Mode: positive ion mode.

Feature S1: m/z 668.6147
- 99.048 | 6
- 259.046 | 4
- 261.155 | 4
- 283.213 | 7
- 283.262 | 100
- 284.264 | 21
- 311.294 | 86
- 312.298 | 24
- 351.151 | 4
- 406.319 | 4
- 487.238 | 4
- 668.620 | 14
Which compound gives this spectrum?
Ion formula probably C41H82NO5+. It comes off at 643 s.
Peak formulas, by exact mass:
668.620 C41H82NO5+ precursor
311.294 C20H39O2+
283.262 C18H35O2+

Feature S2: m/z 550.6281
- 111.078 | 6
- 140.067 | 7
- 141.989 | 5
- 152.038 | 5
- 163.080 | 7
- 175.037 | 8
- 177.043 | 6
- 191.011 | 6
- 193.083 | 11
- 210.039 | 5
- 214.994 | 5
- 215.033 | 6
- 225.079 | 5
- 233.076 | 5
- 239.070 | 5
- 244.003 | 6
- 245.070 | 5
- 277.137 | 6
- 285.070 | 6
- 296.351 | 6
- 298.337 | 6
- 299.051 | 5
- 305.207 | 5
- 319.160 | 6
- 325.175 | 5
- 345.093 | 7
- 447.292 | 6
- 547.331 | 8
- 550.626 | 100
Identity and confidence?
Ion formula probably C38H80N+. It comes off at 713 s.

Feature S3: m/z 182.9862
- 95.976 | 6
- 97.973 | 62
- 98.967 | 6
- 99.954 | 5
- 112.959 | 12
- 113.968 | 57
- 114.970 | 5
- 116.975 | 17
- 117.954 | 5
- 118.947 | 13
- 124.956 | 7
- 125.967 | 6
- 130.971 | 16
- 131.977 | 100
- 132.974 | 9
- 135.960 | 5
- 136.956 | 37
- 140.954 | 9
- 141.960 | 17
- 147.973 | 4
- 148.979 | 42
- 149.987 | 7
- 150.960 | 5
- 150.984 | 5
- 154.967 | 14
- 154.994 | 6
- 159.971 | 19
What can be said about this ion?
Reads as inorganic or metal-containing ion. Confidence 0.80. It comes off at 766 s.

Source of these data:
Instrument: maXis
Run type: blank
Dataset: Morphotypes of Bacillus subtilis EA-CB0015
